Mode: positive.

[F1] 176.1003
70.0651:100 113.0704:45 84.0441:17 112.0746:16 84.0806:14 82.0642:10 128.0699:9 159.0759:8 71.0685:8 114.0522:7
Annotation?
No confident match or formula. Observed at 0.3 min.

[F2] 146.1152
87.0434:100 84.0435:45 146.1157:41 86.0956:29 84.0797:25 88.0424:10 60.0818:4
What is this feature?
Small ions: 87.0434 C4H7O2+, 86.0956 C5H12N+, 84.0797 C5H10N+. Possible markers: 86.0956 (leucine or isoleucine immonium), 84.0797 (lysine or pipecolate immonium). Observed at 0.2 min.

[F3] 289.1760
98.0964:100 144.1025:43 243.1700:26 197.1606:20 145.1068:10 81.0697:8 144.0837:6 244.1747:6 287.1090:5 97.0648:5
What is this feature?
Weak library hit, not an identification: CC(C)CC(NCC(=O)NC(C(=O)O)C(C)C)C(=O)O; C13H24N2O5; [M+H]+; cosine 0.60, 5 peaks. Candidate ion formulas, none certain: C13H25N2O5+ 0.43. Neutral losses: CH2O2 to 243.1700. Small ions: 144.1025 C7H14NO2+, 98.0964 C6H12N+, 81.0697 C6H9+. Observed at 1.4 min.

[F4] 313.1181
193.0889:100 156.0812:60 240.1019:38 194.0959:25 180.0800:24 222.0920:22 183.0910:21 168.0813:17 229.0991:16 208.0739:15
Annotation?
Tentative composition C17H17N2O4+. (p = 0.56). Observed at 3.4 min.
Candidates for C17H16N2O4 [M+H]+, with the chance of each: NC(=O)C1C2C3COC(O3)C(=O)C2C2c3ccccc3C=CN12 (0.23); O=C(O)C=C(C(=O)O)C1NCCn2c(-c3ccccc3)ccc21 (0.16); O=C(O)c1cc(-c2ccccn2)cc(C2CCNC2C(=O)O)c1 (0.04); O=C(O)c1cc(-c2ccncc2)cc(C2CCNC2C(=O)O)c1 (0.04); O=C(O)c1cc(-c2cccnc2)cc(C2CCNC2C(=O)O)c1 (0.03); something else (0.50)

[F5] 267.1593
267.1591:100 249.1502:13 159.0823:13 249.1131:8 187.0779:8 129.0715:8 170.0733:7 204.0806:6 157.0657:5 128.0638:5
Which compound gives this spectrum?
The ion is C15H23O4+. This scan alone may not settle the call. Observed at 3.8 min.

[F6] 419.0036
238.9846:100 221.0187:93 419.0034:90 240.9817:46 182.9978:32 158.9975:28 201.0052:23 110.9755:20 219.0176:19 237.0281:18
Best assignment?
[M+Na]+ of C12H19Cl3O8; probably Sucralose, OCC1OC(OC2(CCl)OC(CCl)C(O)C2O)C(O)C(O)C1Cl or a near isomer. Class: Organooxygen compounds. (p = 0.84). Observed at 3.0 min.
Candidates for C12H19Cl3O8 [M+Na]+, with the chance of each: Sucralose, OCC1OC(OC2(CCl)OC(CCl)C(O)C2O)C(O)C(O)C1Cl (0.31); OC1C(CCl)OC(OC2(CCl)OC(CCl)C(O)C2O)C(O)C1O (0.18); OCC1OC(CCl)(OC2OC(CCl)C(Cl)C(O)C2O)C(O)C1O (0.12); OCC1(OC2OC(CCl)C(Cl)C(O)C2O)OC(CCl)C(O)C1O (0.11); CC1(OC2OC(CO)C(Cl)C(O)C2O)OC(C(Cl)Cl)C(O)C1O (0.08); something else (0.20)

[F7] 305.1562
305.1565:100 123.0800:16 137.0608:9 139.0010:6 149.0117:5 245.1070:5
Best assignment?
Tentatively Hexaethylene glycol, OCCOCCOCCOCCOCCOCCO (C12H26O7, [M+Na]+). This ion alone may not settle the call. (p = 0.62). Observed at 2.2 min.

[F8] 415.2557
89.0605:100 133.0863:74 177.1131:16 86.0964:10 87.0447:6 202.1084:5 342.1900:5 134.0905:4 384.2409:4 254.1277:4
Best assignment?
Small ions: 89.0605 C4H9O2+, 87.0447 C4H7O2+, 86.0964 C5H12N+. Possible markers: 89.0605 (polyethylene glycol unit). Observed at 3.5 min.

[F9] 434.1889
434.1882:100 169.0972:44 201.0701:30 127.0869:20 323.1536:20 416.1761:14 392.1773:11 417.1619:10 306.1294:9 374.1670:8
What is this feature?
Ion C17H32N5O4S2+, likely [M+H]+ of C17H31N5O4S2; structure open. Class: Carboxylic acids and derivatives. (p = 0.83). Observed at 0.5 min.

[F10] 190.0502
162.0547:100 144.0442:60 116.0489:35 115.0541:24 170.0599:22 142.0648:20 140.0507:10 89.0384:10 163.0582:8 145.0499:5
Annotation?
[M+H]+ of C10H7NO3, probably Kynurenic acid, O=C(O)c1cc(=O)c2ccccc2[nH]1. Class: Quinolines and derivatives. (p = 0.85). Observed at 1.4 min.
Candidates for C10H7NO3 [M+H]+, with the chance of each: Kynurenic acid, O=C(O)c1cc(=O)c2ccccc2[nH]1 (0.85); something else (0.15)

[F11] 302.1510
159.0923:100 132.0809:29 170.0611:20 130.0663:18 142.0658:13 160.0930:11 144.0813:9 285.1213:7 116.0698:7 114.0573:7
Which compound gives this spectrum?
[M+H]+ of C16H19N3O3; probably trp-pro, NC(Cc1c[nH]c2ccccc12)C(=O)N1CCCC1C(=O)O or a near isomer. Class: Carboxylic acids and derivatives. (p = 0.83). Observed at 3.3 min.
Candidates for C16H19N3O3 [M+H]+, with the chance of each: trp-pro, NC(Cc1c[nH]c2ccccc12)C(=O)N1CCCC1C(=O)O (0.83); something else (0.17)

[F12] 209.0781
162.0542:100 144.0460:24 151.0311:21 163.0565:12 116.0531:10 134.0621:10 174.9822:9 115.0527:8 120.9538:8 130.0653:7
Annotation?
Candidate ion formulas, none certain: C7H17N2OS2+ 0.10. Small ions: 130.0653 C9H8N+. Observed at 1.7 min.

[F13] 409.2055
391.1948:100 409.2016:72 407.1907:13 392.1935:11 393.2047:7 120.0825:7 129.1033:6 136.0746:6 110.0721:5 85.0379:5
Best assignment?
Neutral losses: H2O to 391.1948. Small ions: 129.1033 C6H13N2O+. Observed at 3.2 min.

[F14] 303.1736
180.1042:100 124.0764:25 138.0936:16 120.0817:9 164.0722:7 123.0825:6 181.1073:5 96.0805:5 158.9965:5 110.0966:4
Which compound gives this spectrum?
Candidate ion formulas, none certain: C14H27N2O3S+ 0.17. Small ions: 120.0817 C8H10N+, 96.0805 C6H10N+. Observed at 3.8 min.

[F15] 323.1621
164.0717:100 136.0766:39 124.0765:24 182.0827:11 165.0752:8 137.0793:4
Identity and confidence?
Tentative composition C16H23N2O5+. (p = 0.51). Observed at 3.7 min.

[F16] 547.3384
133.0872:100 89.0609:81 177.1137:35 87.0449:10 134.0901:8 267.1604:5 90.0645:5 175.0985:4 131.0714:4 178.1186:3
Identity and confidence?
Small ions: 89.0609 C4H9O2+, 87.0449 C4H7O2+. Possible markers: 89.0609 (polyethylene glycol unit). Observed at 3.8 min.

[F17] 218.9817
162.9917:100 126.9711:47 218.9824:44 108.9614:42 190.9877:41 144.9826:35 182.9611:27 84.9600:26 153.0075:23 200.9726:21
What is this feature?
Likely inorganic or metal-containing ion. (p = 0.80). Observed at 0.2 min.

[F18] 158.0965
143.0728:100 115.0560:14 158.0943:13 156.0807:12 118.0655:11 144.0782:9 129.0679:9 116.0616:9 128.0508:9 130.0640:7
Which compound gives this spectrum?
Ion C11H12N+, likely [M+H]+ of C11H11N; structure open. (p = 0.78). Observed at 2.0 min.

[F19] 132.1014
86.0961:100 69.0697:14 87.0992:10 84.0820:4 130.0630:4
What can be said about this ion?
Ion C6H14NO2+, likely [M+H]+ of C6H13NO2; structure open. Class: Carboxylic acids and derivatives. (p = 0.75). Observed at 0.3 min.
Candidates for C6H13NO2 [M+H]+, with the chance of each: Isoleucine, CCC(C)C(N)C(=O)O (0.18); Leucine, CC(C)CC(N)C(=O)O (0.08); Norleucine, CCCCC(N)C(=O)O (0.05); something else (0.69)

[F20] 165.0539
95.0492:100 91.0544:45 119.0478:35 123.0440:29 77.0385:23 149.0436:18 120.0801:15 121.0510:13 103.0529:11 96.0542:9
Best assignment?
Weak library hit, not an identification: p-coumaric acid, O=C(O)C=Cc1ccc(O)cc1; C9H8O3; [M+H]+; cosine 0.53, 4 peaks. Candidate ion formulas, none certain: C9H9O3+ 0.91. Neutral losses: CH2O2 to 119.0478, C2H2O3 to 91.0544. Small ions: 91.0544 C7H7+, 77.0385 C6H5+. Possible markers: 91.0544 (benzyl or tropylium). Observed at 0.3 min.

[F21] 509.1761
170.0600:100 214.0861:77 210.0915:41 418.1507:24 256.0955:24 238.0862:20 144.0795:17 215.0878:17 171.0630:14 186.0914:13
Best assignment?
Candidate ion formulas, none certain: C23H29N2O11+ 0.48. Observed at 1.4 min.

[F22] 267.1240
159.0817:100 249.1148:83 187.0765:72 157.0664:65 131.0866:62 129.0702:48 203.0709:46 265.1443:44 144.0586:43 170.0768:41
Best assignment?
The ion is C14H19O5+. This ion alone may not settle the call. Observed at 3.8 min.

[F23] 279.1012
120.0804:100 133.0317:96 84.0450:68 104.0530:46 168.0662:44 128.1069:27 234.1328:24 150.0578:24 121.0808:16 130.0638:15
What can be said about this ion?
Assigned ions: 133.0317 C5H9O2S+, 120.0804 C8H10N+, 104.0530 C4H10NS+, 84.0450 C4H6NO+. Tentatively gamma-Glutamylmethionine, CSCCC(NC(=O)CCC(N)C(=O)O)C(=O)O (C10H18N2O5S, [M+H]+). Class: Carboxylic acids and derivatives. (p = 0.50). Observed at 0.5 min.
Candidates for C10H18N2O5S [M+H]+, with the chance of each: gamma-Glutamylmethionine, CSCCC(NC(=O)CCC(N)C(=O)O)C(=O)O (0.50); something else (0.50)

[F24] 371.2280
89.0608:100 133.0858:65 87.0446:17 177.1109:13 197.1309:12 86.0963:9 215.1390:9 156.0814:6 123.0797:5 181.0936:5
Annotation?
[M+H]+ of C16H34O9, probably Octaethylene glycol, OCCOCCOCCOCCOCCOCCOCCOCCO. (p = 0.72). Observed at 3.3 min.
Candidates for C16H34O9 [M+H]+, with the chance of each: Octaethylene glycol, OCCOCCOCCOCCOCCOCCOCCOCCO (0.72); something else (0.28)

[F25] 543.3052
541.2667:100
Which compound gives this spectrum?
Tentative composition C24H47O13+. This scan alone may not settle the call. Much of the strong signal is not assigned to this ion. Observed at 3.7 min.

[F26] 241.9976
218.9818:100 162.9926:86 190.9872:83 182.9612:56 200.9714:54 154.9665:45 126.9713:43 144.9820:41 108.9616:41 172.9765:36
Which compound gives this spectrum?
Likely inorganic or metal-containing ion. (p = 0.80). Observed at 0.2 min.

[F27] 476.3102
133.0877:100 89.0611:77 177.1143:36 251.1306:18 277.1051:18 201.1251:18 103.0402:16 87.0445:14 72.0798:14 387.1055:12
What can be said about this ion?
Tentative composition C20H46NO11+. (p = 0.59). Observed at 3.7 min.

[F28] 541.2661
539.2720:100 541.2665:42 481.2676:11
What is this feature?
Tentative composition C22H46KO12+. This ion alone may not settle the call. Much of the strong signal is not assigned to this ion. Observed at 3.7 min.

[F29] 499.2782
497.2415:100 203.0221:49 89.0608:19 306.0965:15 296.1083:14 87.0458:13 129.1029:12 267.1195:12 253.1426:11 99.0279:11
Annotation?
Small ions: 129.1029 C6H13N2O+, 89.0608 C4H9O2+. Possible markers: 89.0608 (polyethylene glycol unit). Observed at 3.6 min.

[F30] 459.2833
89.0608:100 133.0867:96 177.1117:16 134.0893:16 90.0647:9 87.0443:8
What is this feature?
[M+H]+ of C20H42O11, probably decaethylene glycol, OCCOCCOCCOCCOCCOCCOCCOCCOCCOCCO. Class: Organooxygen compounds. (p = 0.88). Observed at 3.6 min.
Candidates for C20H42O11 [M+H]+, with the chance of each: decaethylene glycol, OCCOCCOCCOCCOCCOCCOCCOCCOCCOCCO (0.88); something else (0.12)

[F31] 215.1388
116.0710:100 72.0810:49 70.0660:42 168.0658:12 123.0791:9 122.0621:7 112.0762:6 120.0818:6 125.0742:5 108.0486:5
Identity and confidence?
Ion C10H19N2O3+, likely [M+H]+ of C10H18N2O3; structure open. Class: Carboxylic acids and derivatives. This scan alone may not settle the call. (p = 0.93). Observed at 0.4 min.

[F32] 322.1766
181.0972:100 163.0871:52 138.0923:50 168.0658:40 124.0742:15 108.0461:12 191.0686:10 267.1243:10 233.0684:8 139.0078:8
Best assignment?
Candidate ion formulas, none certain: C16H24N3O4+ 0.37. Small ions: 138.0923 C8H12NO+. Observed at 2.9 min.

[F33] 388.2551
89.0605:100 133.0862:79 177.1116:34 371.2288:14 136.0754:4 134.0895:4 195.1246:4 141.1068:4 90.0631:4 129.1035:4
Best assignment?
[M+NH4]+ of C16H34O9, probably Octaethylene glycol, OCCOCCOCCOCCOCCOCCOCCOCCO. Class: Organooxygen compounds. (p = 0.88). Observed at 3.3 min.
Candidates for C16H34O9 [M+NH4]+, with the chance of each: Octaethylene glycol, OCCOCCOCCOCCOCCOCCOCCOCCO (0.88); something else (0.12)

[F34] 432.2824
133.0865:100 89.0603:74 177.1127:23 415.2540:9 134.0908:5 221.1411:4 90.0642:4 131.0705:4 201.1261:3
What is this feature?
[M+NH4]+ of C18H38O10, probably Nonaethylene glycol, OCCOCCOCCOCCOCCOCCOCCOCCOCCO. Class: Organooxygen compounds. (p = 0.87). Observed at 3.5 min.
Candidates for C18H38O10 [M+NH4]+, with the chance of each: Nonaethylene glycol, OCCOCCOCCOCCOCCOCCOCCOCCOCCO (0.87); something else (0.13)

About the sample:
Source: Homo sapiens
Mass spectrometer: maXis
Method: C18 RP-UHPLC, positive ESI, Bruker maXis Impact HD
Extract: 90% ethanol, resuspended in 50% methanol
Material: feces (swab extract)
Project: feeding study
